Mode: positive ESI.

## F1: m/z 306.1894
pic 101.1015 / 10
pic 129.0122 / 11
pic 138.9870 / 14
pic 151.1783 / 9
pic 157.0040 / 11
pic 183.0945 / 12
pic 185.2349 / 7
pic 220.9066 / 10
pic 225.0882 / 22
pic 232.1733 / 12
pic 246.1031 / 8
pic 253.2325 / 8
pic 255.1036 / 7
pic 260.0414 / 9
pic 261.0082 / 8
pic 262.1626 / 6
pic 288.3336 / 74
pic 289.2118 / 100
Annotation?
Ion formula probably C14H28NO6+. Another ion of the same compound would help confirm this. Some main peaks are unassigned, so the spectrum may be mixed. Elutes at 0.7 min.

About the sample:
Organism or sample type: Homo sapiens
MS platform: LTQ Orbitrap Velos
Study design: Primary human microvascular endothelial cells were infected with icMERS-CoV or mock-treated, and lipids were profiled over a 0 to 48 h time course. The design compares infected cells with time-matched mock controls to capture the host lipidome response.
Preparation in this study: MPLEx chloroform/methanol extraction, lipid (organic) phase analysed by LC-MS/MS on LTQ Orbitrap Velos, HSS T3 column, positive mode.
Material: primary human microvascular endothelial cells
Time: 36 h
Method: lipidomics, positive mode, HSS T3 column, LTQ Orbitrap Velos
Treatment: icMERS-CoV infection
Extract: MPLEx chloroform phase (lipids)
Dataset: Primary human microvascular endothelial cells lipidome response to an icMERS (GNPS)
